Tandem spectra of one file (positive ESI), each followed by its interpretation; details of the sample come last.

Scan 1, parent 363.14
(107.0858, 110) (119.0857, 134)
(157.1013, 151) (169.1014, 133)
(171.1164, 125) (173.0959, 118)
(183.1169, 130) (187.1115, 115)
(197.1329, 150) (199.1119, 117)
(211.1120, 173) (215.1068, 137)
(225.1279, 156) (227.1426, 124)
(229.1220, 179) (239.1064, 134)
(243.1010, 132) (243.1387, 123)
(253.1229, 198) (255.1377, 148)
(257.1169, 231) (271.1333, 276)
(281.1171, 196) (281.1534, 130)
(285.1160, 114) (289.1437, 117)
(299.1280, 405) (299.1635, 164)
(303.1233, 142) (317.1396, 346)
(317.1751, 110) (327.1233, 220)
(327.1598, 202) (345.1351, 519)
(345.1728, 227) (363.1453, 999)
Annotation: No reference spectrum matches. No confident formula. By mass alone: 169.1014 C13H13+, 119.0857 C9H11+, 107.0858 C8H11+. Observed at 4.8 min.

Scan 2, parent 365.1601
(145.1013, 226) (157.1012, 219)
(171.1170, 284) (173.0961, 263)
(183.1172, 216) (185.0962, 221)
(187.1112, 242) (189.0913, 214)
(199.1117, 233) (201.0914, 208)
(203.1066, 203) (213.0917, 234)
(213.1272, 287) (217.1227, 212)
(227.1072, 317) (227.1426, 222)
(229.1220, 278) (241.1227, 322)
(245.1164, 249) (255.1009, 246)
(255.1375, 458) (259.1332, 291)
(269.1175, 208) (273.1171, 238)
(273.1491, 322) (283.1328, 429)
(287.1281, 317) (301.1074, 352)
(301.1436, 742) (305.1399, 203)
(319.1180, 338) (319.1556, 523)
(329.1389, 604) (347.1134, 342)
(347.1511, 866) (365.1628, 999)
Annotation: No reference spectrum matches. No confident formula. By mass alone: 171.1170 C13H15+, 145.1013 C11H13+. Observed at 4.8 min.

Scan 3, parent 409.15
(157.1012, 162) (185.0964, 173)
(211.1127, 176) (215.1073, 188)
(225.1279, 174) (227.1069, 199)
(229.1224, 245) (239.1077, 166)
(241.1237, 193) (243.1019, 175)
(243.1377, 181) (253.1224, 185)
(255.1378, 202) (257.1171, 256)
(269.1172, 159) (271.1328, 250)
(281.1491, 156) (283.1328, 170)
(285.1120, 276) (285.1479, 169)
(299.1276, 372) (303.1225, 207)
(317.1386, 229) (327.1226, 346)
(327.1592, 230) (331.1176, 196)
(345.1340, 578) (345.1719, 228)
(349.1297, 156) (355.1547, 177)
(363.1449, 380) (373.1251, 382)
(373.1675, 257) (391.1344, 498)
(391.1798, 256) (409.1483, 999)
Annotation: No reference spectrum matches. No confident formula. Observed at 4.8 min.

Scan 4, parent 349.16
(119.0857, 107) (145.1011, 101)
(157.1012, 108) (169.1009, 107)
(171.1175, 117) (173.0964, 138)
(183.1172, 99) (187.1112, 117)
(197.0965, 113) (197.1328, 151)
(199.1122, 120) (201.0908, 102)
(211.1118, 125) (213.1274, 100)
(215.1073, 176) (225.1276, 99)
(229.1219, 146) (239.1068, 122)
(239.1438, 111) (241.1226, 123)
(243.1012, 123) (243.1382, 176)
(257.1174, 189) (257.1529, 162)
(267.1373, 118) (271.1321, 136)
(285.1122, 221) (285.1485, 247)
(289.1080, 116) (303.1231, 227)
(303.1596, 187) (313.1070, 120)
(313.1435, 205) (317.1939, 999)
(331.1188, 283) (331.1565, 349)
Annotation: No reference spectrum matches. No confident formula. By mass alone: 171.1175 C13H15+, 169.1009 C13H13+, 145.1011 C11H13+, 119.0857 C9H11+. Observed at 4.9 min.

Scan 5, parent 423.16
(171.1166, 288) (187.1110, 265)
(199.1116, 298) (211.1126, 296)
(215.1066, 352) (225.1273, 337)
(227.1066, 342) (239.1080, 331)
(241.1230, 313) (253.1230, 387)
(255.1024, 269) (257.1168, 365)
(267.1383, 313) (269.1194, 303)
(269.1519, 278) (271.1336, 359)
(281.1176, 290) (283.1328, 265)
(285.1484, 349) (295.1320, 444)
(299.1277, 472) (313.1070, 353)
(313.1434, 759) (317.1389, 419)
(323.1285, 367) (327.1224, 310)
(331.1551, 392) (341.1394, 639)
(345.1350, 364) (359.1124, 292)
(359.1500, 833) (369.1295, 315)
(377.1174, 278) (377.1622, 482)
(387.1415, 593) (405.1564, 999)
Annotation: Probably not a sample metabolite as such: calcium adduct ion, CaC16H33NO7S+. A better scan would help confirm this. Estimated probability 0.80. Observed at 4.9 min.

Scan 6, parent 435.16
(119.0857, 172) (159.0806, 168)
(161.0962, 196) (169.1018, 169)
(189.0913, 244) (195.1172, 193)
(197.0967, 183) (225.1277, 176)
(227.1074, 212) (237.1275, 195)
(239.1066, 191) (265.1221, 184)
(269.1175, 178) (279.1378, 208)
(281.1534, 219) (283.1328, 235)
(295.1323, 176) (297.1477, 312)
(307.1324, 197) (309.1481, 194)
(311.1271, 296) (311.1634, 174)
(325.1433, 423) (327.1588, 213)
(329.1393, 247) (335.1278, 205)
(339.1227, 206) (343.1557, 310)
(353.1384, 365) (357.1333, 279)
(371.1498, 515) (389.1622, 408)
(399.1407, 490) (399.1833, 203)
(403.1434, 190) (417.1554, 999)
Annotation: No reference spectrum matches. No confident formula. By mass alone: 169.1018 C13H13+, 119.0857 C9H11+. Observed at 4.9 min.

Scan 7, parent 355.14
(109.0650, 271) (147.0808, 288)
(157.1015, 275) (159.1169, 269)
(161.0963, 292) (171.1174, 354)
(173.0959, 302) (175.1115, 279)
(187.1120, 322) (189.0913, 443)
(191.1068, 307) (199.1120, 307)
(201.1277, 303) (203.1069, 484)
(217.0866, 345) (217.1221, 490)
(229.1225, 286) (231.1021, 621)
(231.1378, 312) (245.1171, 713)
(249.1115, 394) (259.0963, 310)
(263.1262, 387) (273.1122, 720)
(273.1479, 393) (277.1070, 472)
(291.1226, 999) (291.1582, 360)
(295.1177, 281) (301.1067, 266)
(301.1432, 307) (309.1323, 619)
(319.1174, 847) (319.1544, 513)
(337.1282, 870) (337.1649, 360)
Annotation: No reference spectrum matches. No confident formula. By mass alone: 159.1169 C12H15+, 109.0650 C7H9O+. Observed at 4.9 min.

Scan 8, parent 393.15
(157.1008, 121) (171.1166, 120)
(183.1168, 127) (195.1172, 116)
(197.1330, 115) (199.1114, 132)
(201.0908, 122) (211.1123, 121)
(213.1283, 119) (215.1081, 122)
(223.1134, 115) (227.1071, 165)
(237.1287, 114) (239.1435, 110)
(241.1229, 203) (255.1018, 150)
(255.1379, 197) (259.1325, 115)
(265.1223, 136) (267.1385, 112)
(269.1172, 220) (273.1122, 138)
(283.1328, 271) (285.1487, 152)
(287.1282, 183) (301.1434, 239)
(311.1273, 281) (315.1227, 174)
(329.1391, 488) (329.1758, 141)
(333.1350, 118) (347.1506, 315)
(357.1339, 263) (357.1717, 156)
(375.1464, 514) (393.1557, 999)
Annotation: Probably not a sample metabolite as such: calcium adduct ion, CaC15H31NO6S+. Estimated probability 0.52. Observed at 4.9 min.

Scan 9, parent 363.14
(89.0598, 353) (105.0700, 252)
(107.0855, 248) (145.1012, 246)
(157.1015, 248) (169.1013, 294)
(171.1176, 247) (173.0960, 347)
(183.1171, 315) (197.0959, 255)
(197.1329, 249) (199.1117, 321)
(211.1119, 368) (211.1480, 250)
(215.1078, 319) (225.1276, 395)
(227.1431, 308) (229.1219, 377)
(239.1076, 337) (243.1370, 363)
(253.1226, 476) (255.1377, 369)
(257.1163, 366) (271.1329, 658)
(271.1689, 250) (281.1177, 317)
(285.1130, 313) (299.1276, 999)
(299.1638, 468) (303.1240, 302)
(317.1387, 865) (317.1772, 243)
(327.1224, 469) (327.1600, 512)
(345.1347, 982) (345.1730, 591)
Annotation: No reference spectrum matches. No confident formula. By mass alone: 169.1013 C13H13+, 145.1012 C11H13+, 107.0855 C8H11+, 105.0700 C8H9+, 89.0598 C4H9O2+. Often a marker: 89.0598 (polyethylene glycol unit); isomers are possible. Observed at 4.9 min.

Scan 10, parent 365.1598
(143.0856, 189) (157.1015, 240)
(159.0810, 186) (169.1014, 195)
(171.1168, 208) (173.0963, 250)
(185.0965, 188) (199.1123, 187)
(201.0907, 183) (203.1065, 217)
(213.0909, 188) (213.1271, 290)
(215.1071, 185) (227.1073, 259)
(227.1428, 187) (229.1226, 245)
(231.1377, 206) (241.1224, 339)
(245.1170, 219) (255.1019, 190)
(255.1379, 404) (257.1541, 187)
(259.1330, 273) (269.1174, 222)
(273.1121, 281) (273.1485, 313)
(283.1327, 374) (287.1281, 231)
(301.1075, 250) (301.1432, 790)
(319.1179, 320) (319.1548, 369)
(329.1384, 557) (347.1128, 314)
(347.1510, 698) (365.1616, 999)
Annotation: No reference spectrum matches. No confident formula. By mass alone: 171.1168 C13H15+, 169.1014 C13H13+, 143.0856 C11H11+. Observed at 4.9 min.

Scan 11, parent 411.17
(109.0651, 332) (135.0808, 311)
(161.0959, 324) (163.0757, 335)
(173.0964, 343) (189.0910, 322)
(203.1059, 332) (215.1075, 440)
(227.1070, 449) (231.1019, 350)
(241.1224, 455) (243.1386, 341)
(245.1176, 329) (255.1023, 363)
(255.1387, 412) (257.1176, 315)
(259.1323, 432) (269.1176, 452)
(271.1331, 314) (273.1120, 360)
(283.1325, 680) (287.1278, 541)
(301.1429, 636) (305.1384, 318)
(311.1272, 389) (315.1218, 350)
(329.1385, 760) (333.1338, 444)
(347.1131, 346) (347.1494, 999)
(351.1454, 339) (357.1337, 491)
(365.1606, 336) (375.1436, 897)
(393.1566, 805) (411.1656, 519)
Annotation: Probably not a sample metabolite as such: calcium adduct ion, CaC16H34NO6Cl+. A better scan would help confirm this. Estimated probability 0.72. Observed at 4.9 min.

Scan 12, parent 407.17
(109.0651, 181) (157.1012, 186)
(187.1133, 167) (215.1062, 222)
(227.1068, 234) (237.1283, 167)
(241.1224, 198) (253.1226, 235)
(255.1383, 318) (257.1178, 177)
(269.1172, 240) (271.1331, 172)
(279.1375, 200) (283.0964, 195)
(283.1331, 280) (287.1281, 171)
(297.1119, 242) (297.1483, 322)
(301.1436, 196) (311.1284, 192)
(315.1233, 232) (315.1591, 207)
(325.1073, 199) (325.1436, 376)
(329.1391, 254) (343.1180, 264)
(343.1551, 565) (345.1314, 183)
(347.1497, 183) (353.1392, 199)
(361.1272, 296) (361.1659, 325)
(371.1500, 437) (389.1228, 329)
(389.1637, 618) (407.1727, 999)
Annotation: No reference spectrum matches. No confident formula. By mass alone: 109.0651 C7H9O+. Observed at 4.9 min.

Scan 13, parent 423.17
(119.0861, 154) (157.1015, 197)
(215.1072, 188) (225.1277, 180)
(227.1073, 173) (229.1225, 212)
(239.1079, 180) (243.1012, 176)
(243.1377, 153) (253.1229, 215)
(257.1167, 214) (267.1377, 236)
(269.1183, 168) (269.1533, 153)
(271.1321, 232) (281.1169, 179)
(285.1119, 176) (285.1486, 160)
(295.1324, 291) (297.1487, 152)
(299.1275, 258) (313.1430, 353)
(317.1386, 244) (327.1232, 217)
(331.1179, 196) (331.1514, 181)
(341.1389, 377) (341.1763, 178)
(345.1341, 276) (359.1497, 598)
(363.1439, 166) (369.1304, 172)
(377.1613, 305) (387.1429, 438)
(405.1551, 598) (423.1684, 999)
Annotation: Likely metal adduct ion. Estimated probability 0.84. Observed at 5.0 min.

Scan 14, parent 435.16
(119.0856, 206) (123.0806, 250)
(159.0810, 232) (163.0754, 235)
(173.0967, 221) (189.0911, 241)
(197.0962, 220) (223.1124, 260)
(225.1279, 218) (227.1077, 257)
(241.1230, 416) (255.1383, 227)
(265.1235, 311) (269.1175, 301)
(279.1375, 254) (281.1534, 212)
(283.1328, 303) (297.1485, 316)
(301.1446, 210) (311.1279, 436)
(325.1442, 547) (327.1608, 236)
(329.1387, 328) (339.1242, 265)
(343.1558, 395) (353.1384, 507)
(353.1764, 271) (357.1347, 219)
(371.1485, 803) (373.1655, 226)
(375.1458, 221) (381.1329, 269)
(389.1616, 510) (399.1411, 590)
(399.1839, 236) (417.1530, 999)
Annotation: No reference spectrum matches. No confident formula. By mass alone: 123.0806 C8H11O+, 119.0856 C9H11+. Observed at 5.0 min.

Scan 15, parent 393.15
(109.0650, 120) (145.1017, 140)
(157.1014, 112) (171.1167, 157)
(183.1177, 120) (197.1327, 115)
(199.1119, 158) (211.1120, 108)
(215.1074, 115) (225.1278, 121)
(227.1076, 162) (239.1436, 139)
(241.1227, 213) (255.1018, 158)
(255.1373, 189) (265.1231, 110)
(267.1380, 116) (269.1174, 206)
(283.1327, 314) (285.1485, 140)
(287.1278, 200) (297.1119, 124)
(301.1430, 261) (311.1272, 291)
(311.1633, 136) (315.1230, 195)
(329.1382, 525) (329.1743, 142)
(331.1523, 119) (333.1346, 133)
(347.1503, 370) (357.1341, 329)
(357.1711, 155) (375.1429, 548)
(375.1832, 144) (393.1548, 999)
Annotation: Probably not a sample metabolite as such: calcium adduct ion, CaC15H31NO6S+. Estimated probability 0.52. Observed at 5.0 min.

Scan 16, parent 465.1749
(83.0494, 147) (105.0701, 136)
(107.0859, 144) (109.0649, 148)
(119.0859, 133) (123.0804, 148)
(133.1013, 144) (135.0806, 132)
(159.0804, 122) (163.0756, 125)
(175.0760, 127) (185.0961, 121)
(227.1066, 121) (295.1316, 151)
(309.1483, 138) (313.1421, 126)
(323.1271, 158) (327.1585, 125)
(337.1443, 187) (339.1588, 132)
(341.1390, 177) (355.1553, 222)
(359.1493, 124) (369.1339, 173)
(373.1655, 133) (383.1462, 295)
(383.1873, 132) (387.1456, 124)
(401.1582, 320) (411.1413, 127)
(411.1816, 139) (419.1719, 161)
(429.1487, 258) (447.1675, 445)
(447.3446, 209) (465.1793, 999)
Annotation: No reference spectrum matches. No confident formula. By mass alone: 135.0806 C9H11O+, 133.1013 C10H13+, 123.0804 C8H11O+, 119.0859 C9H11+, 109.0649 C7H9O+, 107.0859 C8H11+, 105.0701 C8H9+, 83.0494 C5H7O+. Observed at 5.0 min.

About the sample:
Source given for the study: environmental samples
Instrument: Q Exactive
Run details: method: C18 reverse phase, positive ESI, Q Exactive; material: seawater dissolved organic matter; extract: PPL solid-phase extraction, methanol elution; latitude and longitude as deposited: 34.85 N, 121.46 W
Study: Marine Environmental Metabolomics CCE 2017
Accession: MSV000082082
